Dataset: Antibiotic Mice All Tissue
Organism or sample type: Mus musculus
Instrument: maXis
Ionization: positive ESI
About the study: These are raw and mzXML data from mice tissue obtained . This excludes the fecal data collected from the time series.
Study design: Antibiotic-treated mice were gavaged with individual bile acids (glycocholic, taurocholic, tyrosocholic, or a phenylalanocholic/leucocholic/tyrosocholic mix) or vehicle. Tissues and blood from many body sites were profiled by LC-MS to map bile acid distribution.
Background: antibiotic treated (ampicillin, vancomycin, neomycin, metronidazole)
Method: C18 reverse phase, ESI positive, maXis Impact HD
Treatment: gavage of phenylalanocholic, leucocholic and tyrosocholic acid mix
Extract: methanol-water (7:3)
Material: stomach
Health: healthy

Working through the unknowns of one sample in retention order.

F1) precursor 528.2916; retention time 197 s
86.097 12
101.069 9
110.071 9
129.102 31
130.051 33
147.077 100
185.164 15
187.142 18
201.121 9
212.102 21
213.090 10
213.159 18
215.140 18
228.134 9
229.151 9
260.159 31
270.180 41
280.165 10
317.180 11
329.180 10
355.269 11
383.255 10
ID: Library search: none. No formula scored well. Small ions: 101.069 C4H9N2O+, 86.097 C5H12N+.

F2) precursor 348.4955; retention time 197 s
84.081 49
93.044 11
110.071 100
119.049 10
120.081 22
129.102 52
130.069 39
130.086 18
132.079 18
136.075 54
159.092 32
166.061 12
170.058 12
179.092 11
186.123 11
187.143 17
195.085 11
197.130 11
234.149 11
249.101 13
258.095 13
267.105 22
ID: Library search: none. No formula scored well. Small ions: 84.081 C5H10N+. Commonly read as 84.081 (lysine or pipecolate immonium), though other structures fit.

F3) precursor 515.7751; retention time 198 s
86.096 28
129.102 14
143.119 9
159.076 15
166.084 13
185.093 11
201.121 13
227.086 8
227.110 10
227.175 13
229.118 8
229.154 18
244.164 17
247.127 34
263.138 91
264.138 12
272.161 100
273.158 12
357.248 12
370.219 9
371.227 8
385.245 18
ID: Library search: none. No formula scored well. Small ions: 86.096 C5H12N+. Commonly read as 86.096 (leucine or isoleucine immonium), though other structures fit.

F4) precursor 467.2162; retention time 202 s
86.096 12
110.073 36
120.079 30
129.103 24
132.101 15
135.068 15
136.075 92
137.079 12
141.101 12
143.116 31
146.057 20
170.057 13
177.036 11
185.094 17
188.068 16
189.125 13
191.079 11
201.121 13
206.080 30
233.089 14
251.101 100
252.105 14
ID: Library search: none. Formula candidates: C26H31N2O6+ (96% of fragment height). Small ions: 129.103 C6H13N2O+, 86.096 C5H12N+.

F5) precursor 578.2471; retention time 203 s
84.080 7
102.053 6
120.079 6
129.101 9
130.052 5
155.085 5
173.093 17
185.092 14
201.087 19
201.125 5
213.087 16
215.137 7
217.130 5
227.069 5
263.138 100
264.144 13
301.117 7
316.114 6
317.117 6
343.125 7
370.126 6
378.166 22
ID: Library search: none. No formula scored well. Small ions: 102.053 C4H8NO2+, 84.080 C5H10N+.

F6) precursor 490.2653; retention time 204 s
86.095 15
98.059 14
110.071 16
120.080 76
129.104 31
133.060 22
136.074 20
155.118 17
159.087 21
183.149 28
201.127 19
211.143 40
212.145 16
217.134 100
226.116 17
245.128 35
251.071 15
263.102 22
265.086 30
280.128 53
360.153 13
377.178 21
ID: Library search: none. No formula scored well. Small ions: 86.095 C5H12N+. Commonly read as 86.095 (leucine or isoleucine immonium), though other structures fit.

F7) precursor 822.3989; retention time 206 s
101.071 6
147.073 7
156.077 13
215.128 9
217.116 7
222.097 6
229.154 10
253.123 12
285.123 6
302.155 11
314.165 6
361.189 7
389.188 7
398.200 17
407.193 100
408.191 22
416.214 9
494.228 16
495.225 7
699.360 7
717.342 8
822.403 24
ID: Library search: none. No formula scored well. Small ions: 101.071 C4H9N2O+.

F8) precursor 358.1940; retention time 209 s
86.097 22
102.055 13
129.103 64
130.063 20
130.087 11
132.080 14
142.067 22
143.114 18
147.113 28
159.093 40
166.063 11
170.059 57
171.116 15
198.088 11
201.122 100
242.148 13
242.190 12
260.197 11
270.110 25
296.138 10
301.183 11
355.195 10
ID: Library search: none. No formula scored well. Small ions: 102.055 C4H8NO2+, 86.097 C5H12N+. Commonly read as 86.097 (leucine or isoleucine immonium), though other structures fit.

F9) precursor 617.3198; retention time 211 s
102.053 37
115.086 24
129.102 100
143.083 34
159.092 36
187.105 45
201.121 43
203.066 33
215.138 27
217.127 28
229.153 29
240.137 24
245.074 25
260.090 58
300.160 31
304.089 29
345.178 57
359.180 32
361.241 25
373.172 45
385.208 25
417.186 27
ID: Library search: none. No formula scored well. Small ions: 115.086 C5H11N2O+, 102.053 C4H8NO2+.

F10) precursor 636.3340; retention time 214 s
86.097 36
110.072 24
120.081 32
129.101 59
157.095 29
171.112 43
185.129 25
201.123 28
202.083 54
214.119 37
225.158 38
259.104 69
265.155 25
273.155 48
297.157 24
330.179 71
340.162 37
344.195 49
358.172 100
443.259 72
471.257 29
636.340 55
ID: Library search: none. No formula scored well. Small ions: 120.081 C8H10N+, 86.097 C5H12N+. Commonly read as 120.081 (phenylalanine immonium), though other structures fit.

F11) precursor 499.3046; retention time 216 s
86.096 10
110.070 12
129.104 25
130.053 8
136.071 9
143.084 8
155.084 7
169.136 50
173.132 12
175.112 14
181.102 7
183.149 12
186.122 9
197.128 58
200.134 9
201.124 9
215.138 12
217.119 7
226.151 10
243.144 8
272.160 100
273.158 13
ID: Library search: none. No formula scored well. Small ions: 173.132 C13H17+, 86.096 C5H12N+.

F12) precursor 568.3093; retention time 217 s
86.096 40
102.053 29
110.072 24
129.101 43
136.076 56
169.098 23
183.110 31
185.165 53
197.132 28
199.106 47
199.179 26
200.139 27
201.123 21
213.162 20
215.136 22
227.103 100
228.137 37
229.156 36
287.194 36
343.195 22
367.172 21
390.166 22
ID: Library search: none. No formula scored well. Small ions: 102.053 C4H8NO2+, 86.096 C5H12N+. Commonly read as 86.096 (leucine or isoleucine immonium), though other structures fit.

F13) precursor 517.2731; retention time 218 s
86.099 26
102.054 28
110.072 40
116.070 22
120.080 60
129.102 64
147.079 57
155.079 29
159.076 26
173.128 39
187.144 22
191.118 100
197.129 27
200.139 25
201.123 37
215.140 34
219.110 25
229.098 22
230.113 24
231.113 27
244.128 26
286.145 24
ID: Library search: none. No formula scored well. Small ions: 116.070 C5H10NO2+, 102.054 C4H8NO2+.

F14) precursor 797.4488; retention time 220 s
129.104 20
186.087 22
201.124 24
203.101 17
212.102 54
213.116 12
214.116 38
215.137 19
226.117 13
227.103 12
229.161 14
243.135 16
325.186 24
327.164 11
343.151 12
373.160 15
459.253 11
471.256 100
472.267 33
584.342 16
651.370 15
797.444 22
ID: Ion formula probably C35H61N10O11+. A better scan would help confirm this. (p = 0.72).
Fragment ions: 186.087: C7H12N3O3+ | 201.124: C9H17N2O3+ | 212.102: C9H14N3O3+ | 226.117: C10H16N3O3+ | 797.444: C35H61N10O11+ precursor

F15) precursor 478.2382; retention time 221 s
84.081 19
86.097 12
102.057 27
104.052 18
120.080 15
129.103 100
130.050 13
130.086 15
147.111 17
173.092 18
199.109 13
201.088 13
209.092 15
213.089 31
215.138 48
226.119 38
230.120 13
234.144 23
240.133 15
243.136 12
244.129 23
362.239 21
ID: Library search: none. No formula scored well. Small ions: 86.097 C5H12N+, 84.081 C5H10N+. Commonly read as 84.081 (lysine or pipecolate immonium), though other structures fit.

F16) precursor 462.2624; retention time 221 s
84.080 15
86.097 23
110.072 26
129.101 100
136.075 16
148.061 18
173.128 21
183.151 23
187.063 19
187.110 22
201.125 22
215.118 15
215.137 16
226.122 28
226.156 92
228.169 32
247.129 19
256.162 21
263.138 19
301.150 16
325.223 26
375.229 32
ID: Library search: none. No formula scored well. Small ions: 86.097 C5H12N+, 84.080 C5H10N+. Commonly read as 86.097 (leucine or isoleucine immonium), though other structures fit.

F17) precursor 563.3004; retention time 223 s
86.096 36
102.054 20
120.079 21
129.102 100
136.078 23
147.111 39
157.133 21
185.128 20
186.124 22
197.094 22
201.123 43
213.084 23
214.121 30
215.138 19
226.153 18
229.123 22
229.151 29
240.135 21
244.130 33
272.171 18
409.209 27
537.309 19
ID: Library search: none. No formula scored well. Small ions: 102.054 C4H8NO2+, 86.096 C5H12N+. Commonly read as 86.096 (leucine or isoleucine immonium), though other structures fit.

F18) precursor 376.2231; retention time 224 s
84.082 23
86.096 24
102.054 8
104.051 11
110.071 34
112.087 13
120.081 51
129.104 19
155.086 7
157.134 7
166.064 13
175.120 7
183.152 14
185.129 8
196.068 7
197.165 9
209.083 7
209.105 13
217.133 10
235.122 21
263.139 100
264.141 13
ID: C20H30N3O4+; most likely C20H29N3O4 as [M+H]+. No structure assigned. A better scan would help confirm this. (p = 0.81).
Candidates for C20H29N3O4 [M+H]+, with the chance of each: Ile-Pro-Phe, CCC(C)C(N)C(=O)N1CCCC1C(=O)NC(Cc1ccccc1)C(=O)O: 0.17 | Ile-Phe-Pro, CCC(C)C(N)C(=O)NC(Cc1ccccc1)C(=O)N1CCCC1C(=O)O: 0.12 | Leu-Pro-Phe, CC(C)CC(N)C(=O)N1CCCC1C(=O)NC(Cc1ccccc1)C(=O)O: 0.09 | Leu-Phe-Pro, CC(C)CC(N)C(=O)NC(Cc1ccccc1)C(=O)N1CCCC1C(=O)O: 0.06 | Phe-Pro-Ile, CCC(C)C(NC(=O)C1CCCN1C(=O)C(N)Cc1ccccc1)C(=O)O: 0.06 | not listed: 0.50
Fragment ions: 84.082: C5H10N+ | 86.096: C5H12N+ | 102.054: C4H8NO2+ | 110.071: C5H8N3+ | 112.087: C5H10N3+ | 120.081: C8H10N+ | 155.086: C12H11+ | 157.134: C8H17N2O+ | 166.064: C12H8N+ | 185.129: C9H17N2O2+ | 197.165: C11H21N2O+ | 217.133: C13H17N2O+ | 263.139: C14H19N2O3+

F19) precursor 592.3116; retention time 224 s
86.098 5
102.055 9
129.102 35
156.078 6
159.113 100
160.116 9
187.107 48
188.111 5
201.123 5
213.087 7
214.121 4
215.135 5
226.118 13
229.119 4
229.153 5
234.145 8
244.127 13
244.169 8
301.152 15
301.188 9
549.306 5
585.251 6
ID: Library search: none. No formula scored well. Small ions: 102.055 C4H8NO2+, 86.098 C5H12N+.

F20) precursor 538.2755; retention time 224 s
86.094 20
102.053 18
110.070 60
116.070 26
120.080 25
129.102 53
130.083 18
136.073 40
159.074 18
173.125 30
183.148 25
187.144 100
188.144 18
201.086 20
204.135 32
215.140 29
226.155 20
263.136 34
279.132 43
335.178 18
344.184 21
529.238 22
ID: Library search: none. No formula scored well. Small ions: 116.070 C5H10NO2+, 102.053 C4H8NO2+, 86.094 C5H12N+. Commonly read as 86.094 (leucine or isoleucine immonium), though other structures fit.

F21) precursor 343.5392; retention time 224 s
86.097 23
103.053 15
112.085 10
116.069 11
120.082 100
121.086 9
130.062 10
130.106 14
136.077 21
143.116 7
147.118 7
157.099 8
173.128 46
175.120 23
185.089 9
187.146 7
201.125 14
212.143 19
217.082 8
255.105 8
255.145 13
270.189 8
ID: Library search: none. No formula scored well. Small ions: 116.069 C5H10NO2+, 86.097 C5H12N+. Commonly read as 86.097 (leucine or isoleucine immonium), though other structures fit.

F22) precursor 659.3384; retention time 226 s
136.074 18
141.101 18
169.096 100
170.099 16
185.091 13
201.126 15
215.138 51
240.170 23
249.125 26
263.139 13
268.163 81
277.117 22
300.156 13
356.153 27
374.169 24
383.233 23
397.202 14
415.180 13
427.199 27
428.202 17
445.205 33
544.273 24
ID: C32H47N6O9+; most likely C32H46N6O9 as [M+H]+. No structure assigned. (p = 0.89).
Candidates for C32H46N6O9 [M+H]+, with the chance of each: CC(NC(=O)C1CCCN1C(=O)C(Cc1ccccc1)NC(=O)C(N)CCC(=O)O)C(=O)NC(C(=O)N1CCCC1C(=O)O)C(C)C (in silico): 0.22 | not listed: 0.78
Fragment ions: 136.074: C8H10NO+ | 141.101: C7H13N2O+ | 169.096: C8H13N2O2+ | 185.091: C8H13N2O3+ | 201.126: C14H17O+ | 215.138: C10H19N2O3+ | 240.170: C12H22N3O2+ | 249.125: C18H17O+ | 356.153: C14H22N5O6+ | 427.199: C22H27N4O5+ | 544.273: C27H38N5O7+
